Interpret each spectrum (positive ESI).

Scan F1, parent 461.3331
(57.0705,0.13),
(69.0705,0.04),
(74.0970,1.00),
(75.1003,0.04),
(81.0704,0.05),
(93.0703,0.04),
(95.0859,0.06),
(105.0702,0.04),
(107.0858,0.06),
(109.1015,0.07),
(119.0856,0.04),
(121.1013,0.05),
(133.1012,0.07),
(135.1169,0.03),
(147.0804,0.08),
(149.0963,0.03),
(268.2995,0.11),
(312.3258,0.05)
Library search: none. Ranked ion formulas (unconfirmed): C22H45N4O6+, score 0.43. Low-mass fragments fit 147.0804 C10H11O+, 109.1015 C8H13+, 107.0858 C8H11+, 95.0859 C7H11+, 81.0704 C6H9+, 74.0970 C4H12N+. Eluted at 562 s.

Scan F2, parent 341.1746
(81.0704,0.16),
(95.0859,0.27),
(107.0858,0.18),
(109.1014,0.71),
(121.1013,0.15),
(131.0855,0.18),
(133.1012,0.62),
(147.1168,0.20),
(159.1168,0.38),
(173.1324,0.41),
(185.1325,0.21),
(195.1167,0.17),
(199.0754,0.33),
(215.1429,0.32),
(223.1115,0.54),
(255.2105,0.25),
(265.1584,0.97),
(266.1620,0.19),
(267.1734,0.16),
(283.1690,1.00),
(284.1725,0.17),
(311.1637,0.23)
Fragments: 283.1690 C19H23O2+, 265.1584 C19H21O+, 223.1115 C16H15O+, 109.1014 C8H13+. Tentative composition C21H25O4+. Confidence 0.84. Eluted at 563 s.

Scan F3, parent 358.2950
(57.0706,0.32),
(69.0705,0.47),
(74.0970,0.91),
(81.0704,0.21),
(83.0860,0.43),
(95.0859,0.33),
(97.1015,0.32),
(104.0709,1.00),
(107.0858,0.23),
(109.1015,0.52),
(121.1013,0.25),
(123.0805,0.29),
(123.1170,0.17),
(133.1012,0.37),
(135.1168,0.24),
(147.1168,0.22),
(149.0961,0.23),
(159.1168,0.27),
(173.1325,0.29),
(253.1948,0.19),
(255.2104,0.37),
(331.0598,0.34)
Tentative composition C20H40NO4+. This ion alone may not settle the call. Confidence 0.84. Eluted at 563 s.

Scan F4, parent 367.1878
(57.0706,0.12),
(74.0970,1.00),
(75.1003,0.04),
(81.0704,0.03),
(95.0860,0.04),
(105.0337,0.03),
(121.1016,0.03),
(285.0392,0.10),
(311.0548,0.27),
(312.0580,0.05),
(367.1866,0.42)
The ion is C21H28NaO4+. This ion alone may not settle the call. Some main peaks are unassigned, so the spectrum may be mixed. Eluted at 564 s.

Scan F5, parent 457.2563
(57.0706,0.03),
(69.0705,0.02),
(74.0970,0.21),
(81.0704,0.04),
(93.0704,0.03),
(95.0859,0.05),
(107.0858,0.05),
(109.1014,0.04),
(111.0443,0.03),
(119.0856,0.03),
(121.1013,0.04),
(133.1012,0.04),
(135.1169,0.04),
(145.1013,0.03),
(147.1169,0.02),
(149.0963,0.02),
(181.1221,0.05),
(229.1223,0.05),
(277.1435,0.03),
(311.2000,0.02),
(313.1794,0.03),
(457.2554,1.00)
Tentative composition C25H38NaO6+. This ion alone may not settle the call. Confidence 0.80. Eluted at 565 s.

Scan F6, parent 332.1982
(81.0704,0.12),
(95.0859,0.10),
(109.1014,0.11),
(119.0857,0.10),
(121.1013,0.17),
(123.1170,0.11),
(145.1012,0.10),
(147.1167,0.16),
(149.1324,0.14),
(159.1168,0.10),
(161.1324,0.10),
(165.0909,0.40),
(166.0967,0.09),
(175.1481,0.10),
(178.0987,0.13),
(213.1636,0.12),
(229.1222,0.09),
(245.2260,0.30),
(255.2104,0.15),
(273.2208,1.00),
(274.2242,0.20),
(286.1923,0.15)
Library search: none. No formula scored well. Mass differences fit CH2O2 to 286.1923. Low-mass fragments fit 161.1324 C12H17+, 149.1324 C11H17+, 119.0857 C9H11+, 109.1014 C8H13+, 95.0859 C7H11+, 81.0704 C6H9+. Eluted at 566 s.

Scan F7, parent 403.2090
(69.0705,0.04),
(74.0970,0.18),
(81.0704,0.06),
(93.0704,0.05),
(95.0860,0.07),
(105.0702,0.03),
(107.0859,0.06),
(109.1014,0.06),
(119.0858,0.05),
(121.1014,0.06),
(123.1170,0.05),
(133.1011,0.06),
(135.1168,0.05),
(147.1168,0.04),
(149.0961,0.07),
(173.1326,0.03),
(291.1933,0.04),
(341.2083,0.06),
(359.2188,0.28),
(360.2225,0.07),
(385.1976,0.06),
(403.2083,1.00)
Main product ions: 341.2083 C20H30NaO3+, 109.1014 C8H13+, 107.0859 C8H11+, 95.0860 C7H11+, 93.0704 C7H9+, 81.0704 C6H9+. Likely formula C21H32O6 ([M+Na]+, ion C21H32NaO6+). Confidence 0.80. Eluted at 567 s.

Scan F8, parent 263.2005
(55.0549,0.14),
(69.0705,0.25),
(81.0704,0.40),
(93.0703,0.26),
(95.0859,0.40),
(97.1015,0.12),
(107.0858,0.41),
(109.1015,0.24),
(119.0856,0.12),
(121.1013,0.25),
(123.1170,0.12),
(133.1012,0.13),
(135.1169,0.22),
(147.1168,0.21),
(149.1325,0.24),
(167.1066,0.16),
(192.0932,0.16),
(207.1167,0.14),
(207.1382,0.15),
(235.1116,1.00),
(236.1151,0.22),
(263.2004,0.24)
Main product ions: 107.0858 C8H11+, 95.0859 C7H11+, 81.0704 C6H9+. The ion is C17H27O2+. Confidence 1.00. Eluted at 569 s.

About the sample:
Source given for the study: environmental samples
Instrument: Q Exactive HF
Preparation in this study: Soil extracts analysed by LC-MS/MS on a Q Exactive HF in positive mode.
Setting: forest
Material: forest soil
Method: positive mode LC-MS/MS, Q Exactive HF
Data set: Tuebingen Forest Soil Meta-Metabolome
